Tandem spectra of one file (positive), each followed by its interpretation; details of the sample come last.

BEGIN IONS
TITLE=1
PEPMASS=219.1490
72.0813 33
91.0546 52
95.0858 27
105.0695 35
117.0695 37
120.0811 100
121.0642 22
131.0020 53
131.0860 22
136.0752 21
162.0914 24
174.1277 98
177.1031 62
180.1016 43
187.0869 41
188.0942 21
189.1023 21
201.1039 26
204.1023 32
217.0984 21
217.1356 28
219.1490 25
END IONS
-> C13H19N2O+; most likely C13H18N2O as [M+H]+. No structure assigned. Confidence 0.79. Observed at 642 s.
Fragment ions: 219.1490 precursor | 189.1023 C11H13N2O+ (loss of C2H6) | 177.1031 C10H13N2O+ (loss of C3H6) | 174.1277 C12H16N+ (loss of CH3NO) | 162.0914 C10H12NO+ (loss of C3H7N) | 136.0752 C8H10NO+ (loss of C5H9N) | 131.0860 C10H11+ (loss of C3H8N2O) | 121.0642 C8H9O+ (loss of C5H10N2) | 120.0811 C8H10N+ (loss of C5H9NO) | 117.0695 C9H9+ (loss of C4H10N2O) | 105.0695 C8H9+ (loss of C5H10N2O) | 95.0858 C7H11+ (loss of C6H8N2O) | 91.0546 C7H7+ (loss of C6H12N2O) | 72.0813 C4H10N+ (loss of C9H9NO)

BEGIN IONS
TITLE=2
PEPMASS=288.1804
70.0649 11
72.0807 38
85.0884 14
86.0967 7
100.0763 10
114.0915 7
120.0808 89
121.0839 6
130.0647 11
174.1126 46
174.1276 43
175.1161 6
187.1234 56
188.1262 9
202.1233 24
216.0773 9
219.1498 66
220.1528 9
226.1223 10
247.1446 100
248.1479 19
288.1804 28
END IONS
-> Best ion formula, uncertain: C14H26NO5+. The call may need more than this one scan. Confidence 0.58. Observed at 646 s.
Fragment ions: 288.1804 precursor | 202.1233 C13H16NO+ (loss of CH10O4) | 174.1276 C12H16N+ (loss of C2H10O5) | 174.1126 C8H16NO3+ (loss of C6H10O2)

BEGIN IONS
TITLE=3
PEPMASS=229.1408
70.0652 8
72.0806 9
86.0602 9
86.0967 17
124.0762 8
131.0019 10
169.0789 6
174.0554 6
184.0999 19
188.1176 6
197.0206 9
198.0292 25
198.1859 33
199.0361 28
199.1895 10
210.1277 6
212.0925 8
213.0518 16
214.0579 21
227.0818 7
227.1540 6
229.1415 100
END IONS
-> Low-mass fragments fit 86.0967 C5H12N+, 72.0806 C4H10N+, 70.0652 C4H8N+. Observed at 647 s.

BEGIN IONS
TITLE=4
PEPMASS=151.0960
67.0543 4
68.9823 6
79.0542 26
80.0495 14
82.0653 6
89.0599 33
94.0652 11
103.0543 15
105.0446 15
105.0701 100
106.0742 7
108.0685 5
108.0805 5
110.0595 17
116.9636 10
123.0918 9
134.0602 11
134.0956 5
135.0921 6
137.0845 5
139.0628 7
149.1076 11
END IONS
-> Best ion formula, uncertain: C6H15O4+. Much of the strong signal is not assigned to this ion. Observed at 657 s.

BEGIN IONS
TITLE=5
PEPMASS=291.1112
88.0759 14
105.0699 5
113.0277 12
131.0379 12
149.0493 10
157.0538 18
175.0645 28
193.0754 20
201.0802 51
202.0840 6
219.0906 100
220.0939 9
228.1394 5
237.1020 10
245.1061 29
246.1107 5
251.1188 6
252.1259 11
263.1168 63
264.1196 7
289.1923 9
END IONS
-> Likely calcium adduct ion: CaC11H23O6+. Confidence 0.53. Observed at 662 s.

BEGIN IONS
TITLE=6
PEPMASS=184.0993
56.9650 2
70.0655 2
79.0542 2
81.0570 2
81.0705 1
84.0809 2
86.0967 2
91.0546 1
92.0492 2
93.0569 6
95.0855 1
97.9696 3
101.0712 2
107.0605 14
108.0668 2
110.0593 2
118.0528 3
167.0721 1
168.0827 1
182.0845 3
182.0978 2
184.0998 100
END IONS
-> Mass differences fit NH3 to 167.0721. Low-mass fragments fit 81.0705 C6H9+. Observed at 670 s.

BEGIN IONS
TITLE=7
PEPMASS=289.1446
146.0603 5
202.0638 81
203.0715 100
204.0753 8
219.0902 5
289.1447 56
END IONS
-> C12H26NaO4S+; most likely C12H26O4S as [M+Na]+. No structure assigned. Another ion of the same compound would help confirm this. Confidence 0.79. Observed at 694 s.
Fragment ions: 203.0715 C7H16NaO3S+ (loss of C5H10O)

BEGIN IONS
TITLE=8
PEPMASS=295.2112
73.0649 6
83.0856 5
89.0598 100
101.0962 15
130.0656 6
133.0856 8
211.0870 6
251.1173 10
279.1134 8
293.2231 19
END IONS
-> [M+H]+ of C14H30O6; a weak lead is 2-[2-[2-[2-(2-butoxyethoxy)ethoxy]ethoxy]ethoxy]ethanol, CCCCOCCOCCOCCOCCOCCO or something close to it. Class: Organooxygen compounds. Confidence 0.50. Observed at 706 s.
Ranked candidates for C14H30O6 [M+H]+: 0.41 2-[2-[2-[2-(2-butoxyethoxy)ethoxy]ethoxy]ethoxy]ethanol, CCCCOCCOCCOCCOCCOCCO | 0.59 other
Fragment ions: 133.0856 C6H13O3+ (loss of C8H18O3) | 101.0962 C6H13O+ (loss of C8H18O5) | 89.0598 C4H9O2+ | 83.0856 C6H11+ | 73.0649 C4H9O+

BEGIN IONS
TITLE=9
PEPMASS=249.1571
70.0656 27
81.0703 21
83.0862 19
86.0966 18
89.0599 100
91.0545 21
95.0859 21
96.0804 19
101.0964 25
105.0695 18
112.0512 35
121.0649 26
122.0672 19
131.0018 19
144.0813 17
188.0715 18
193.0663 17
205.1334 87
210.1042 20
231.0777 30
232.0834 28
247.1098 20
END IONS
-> C12H22N2NaO2+; most likely C12H22N2O2 as [M+Na]+. No structure assigned. Another ion of the same compound would help confirm this. Confidence 0.79. Observed at 707 s.
Fragment ions: 144.0813 C10H10N+ (loss of C2H12NNaO2) | 121.0649 C8H9O+ (loss of C4H13N2NaO) | 105.0695 C8H9+ (loss of C4H13N2NaO2) | 101.0964 C6H13O+ (loss of C6H9N2NaO) | 96.0804 C6H10N+ (loss of C6H12NNaO2) | 95.0859 C7H11+ (loss of C5H11N2NaO2) | 91.0545 C7H7+ (loss of C5H15N2NaO2) | 86.0966 C5H12N+ (loss of C7H10NNaO2) | 83.0862 C6H11+ (loss of C6H11N2NaO2) | 81.0703 C6H9+ (loss of C6H13N2NaO2) | 70.0656 C4H8N+ (loss of C8H14NNaO2)

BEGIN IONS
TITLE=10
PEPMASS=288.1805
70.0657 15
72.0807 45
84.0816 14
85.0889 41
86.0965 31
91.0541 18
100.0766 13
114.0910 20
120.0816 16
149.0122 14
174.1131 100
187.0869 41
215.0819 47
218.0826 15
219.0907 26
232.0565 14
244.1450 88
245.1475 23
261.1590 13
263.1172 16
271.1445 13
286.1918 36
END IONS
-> Low-mass fragments fit 120.0816 C8H10N+, 100.0766 C5H10NO+, 86.0965 C5H12N+, 84.0816 C5H10N+, 72.0807 C4H10N+, 70.0657 C4H8N+. Observed at 715 s.

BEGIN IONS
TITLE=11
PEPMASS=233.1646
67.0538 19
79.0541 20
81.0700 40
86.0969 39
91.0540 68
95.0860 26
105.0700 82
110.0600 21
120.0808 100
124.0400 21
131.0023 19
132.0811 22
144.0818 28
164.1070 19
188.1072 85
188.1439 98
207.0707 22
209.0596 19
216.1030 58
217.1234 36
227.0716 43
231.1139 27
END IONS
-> Best ion formula, uncertain: C14H21N2O+. The call may need more than this one scan. Confidence 0.83. Observed at 719 s.
Fragment ions: 188.1439 C13H18N+ (loss of CH3NO) | 188.1072 C12H14NO+ (loss of C2H7N) | 164.1070 C10H14NO+ (loss of C4H7N) | 144.0818 C10H10N+ (loss of C4H11NO) | 132.0811 C9H10N+ (loss of C5H11NO) | 120.0808 C8H10N+ (loss of C6H11NO) | 110.0600 C6H8NO+ (loss of C8H13N) | 105.0700 C8H9+ (loss of C6H12N2O) | 95.0860 C7H11+ (loss of C7H10N2O) | 91.0540 C7H7+ (loss of C7H14N2O) | 86.0969 C5H12N+ (loss of C9H9NO) | 81.0700 C6H9+ (loss of C8H12N2O) | 79.0541 C6H7+ (loss of C8H14N2O) | 67.0538 C5H7+ (loss of C9H14N2O)

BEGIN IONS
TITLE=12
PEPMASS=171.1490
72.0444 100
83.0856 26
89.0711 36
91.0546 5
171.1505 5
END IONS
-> C9H19N2O+; most likely C9H18N2O as [M+H]+. No structure assigned. Confidence 0.88. Observed at 728 s.
Ranked candidates for C9H18N2O [M+H]+: 0.27 3-Cyclohexyl-1,1-dimethylurea, CN(C)C(=O)NC1CCCCC1 | 0.73 other
Fragment ions: 171.1505 precursor | 91.0546 C7H7+ (loss of C2H12N2O) | 89.0711 C3H9N2O+ (loss of C6H10) | 83.0856 C6H11+ (loss of C3H8N2O) | 72.0444 C3H6NO+ (loss of C6H13N)

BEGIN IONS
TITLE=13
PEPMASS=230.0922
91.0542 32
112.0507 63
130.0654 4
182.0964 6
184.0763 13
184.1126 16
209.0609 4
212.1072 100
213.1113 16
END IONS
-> Best ion formula, uncertain: C12H12N3O2+. This scan alone may not settle the call. Observed at 753 s.

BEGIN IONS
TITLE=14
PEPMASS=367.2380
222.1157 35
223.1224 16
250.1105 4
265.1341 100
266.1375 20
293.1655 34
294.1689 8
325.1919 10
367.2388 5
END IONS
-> Best ion formula, uncertain: C23H31N2O2+. Confidence 0.51. Observed at 790 s.
Fragment ions: 367.2388 precursor | 325.1919 C20H25N2O2+ (loss of C3H6) | 293.1655 C19H21N2O+ (loss of C4H10O) | 265.1341 C17H17N2O+ (loss of C6H14O) | 223.1224 C15H15N2+ (loss of C8H16O2) | 222.1157 C15H14N2+•

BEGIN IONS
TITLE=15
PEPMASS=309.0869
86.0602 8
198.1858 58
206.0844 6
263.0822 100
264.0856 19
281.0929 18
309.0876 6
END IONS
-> [M+H]+ of C17H12N2O4, probably Flazin, O=C(O)c1cc2c([nH]c3ccccc32)c(-c2ccc(CO)o2)n1. Class: Harmala alkaloids. Confidence 0.78. Observed at 800 s.
Ranked candidates for C17H12N2O4 [M+H]+: 0.78 Flazin, O=C(O)c1cc2c([nH]c3ccccc32)c(-c2ccc(CO)o2)n1 | 0.22 other
Fragment ions: 309.0876 precursor | 281.0929 C16H13N2O3+ (loss of CO) | 263.0822 C16H11N2O2+ (loss of CH2O2)

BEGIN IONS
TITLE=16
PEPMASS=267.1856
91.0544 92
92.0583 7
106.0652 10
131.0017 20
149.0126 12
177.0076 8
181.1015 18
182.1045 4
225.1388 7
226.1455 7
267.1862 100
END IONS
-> C18H23N2+; most likely C18H22N2 as [M+H]+. No structure assigned. Confidence 0.76. Observed at 815 s.
Fragment ions: 267.1862 precursor | 225.1388 C15H17N2+ (loss of C3H6) | 181.1015 C14H13+ (loss of C4H10N2) | 106.0652 C7H8N+ (loss of C11H15N) | 91.0544 C7H7+ (loss of C11H16N2)

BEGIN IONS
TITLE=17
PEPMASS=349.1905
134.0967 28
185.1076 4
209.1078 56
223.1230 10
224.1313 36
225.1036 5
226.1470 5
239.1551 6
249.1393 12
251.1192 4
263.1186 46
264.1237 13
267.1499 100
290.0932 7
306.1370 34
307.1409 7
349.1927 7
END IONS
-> [M+H]+ of C22H24N2O2; a weak lead is CC(=O)C=C(C)Nc1ccc(-c2ccc(NC(C)=CC(C)=O)cc2)cc1 or something close to it. Confidence 0.51. Observed at 836 s.
Ranked candidates for C22H24N2O2 [M+H]+: 0.39 CC(=O)C=C(C)Nc1ccc(-c2ccc(NC(C)=CC(C)=O)cc2)cc1 | 0.61 other
Fragment ions: 349.1927 precursor | 306.1370 C19H18N2O2+• | 267.1499 C17H19N2O+ (loss of C5H6O) | 263.1186 C17H15N2O+ (loss of C5H10O) | 251.1192 C16H15N2O+ (loss of C6H10O) | 249.1393 C17H17N2+ (loss of C5H8O2) | 239.1551 C16H19N2+ (loss of C6H6O2) | 225.1036 C14H13N2O+ (loss of C8H12O) | 224.1313 C15H16N2+• | 223.1230 C15H15N2+ (loss of C7H10O2) | 209.1078 C14H13N2+ (loss of C8H12O2) | 185.1076 C12H13N2+ (loss of C10H12O2) | 134.0967 C9H12N+

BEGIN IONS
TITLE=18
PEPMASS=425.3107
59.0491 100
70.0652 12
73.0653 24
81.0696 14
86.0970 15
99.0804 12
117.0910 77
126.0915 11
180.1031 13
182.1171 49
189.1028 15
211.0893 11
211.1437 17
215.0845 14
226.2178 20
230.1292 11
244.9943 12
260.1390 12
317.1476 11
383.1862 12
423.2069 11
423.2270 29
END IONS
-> Low-mass fragments fit 86.0970 C5H12N+, 81.0696 C6H9+, 73.0653 C4H9O+, 70.0652 C4H8N+, 59.0491 C3H7O+. Observed at 843 s.

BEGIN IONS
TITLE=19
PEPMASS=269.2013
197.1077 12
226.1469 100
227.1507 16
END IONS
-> C18H25N2+; most likely C18H24N2 as [M+H]+. No structure assigned. Confidence 0.86. Observed at 869 s.
Ranked candidates for C18H24N2 [M+H]+: 0.20 N-propyl-4-[4-(propylamino)phenyl]aniline, CCCNc1ccc(-c2ccc(NCCC)cc2)cc1 | 0.05 1-N-phenyl-4-N,4-N-dipropylbenzene-1,4-diamine, CCCN(CCC)c1ccc(Nc2ccccc2)cc1 | 0.75 other
Fragment ions: 226.1469 C15H18N2+• | 197.1077 C13H13N2+ (loss of C5H12)

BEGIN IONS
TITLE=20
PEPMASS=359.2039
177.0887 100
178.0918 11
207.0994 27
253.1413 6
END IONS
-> The ion is C14H27N6O5+. Class: Organonitrogen compounds. Confidence 0.97. Observed at 871 s.
Ranked candidates for C14H28N6O6 [M+H-H2O]+: 0.30 COCN(CO)c1nc(N(COC)COC)nc(N(COC)COC)n1 | 0.70 other
Fragment ions: 253.1413 C10H17N6O2+ (loss of C4H10O3) | 207.0994 C10H13N3O2+• | 177.0887 C7H9N6+ (loss of C7H18O5)

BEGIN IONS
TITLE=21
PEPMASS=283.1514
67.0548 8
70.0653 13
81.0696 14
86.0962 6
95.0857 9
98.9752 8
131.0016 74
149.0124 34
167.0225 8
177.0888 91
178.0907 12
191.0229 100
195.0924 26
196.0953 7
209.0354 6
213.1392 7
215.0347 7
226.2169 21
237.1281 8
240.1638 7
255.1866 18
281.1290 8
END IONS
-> Low-mass fragments fit 95.0857 C7H11+, 86.0962 C5H12N+, 81.0696 C6H9+, 70.0653 C4H8N+, 67.0548 C5H7+. Observed at 872 s.

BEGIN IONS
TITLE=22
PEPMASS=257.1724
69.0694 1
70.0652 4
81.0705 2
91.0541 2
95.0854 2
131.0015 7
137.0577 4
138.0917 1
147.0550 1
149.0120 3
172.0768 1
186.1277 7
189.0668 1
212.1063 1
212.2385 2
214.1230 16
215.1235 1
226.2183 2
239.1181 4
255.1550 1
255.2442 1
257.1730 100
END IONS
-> Low-mass fragments fit 70.0652 C4H8N+, 69.0694 C5H9+. Observed at 887 s.

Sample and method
Acquired on: maXis
Preparation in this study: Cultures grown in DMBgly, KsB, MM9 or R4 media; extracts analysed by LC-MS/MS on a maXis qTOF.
Study design: Paired omics dataset of Pseudomonas, Streptomyces and Nocardia strains grown in different media, with medium controls and blanks. Metabolites were profiled by LC-MS for molecular networking.
This injection: run type: medium control; medium: R4
Dataset: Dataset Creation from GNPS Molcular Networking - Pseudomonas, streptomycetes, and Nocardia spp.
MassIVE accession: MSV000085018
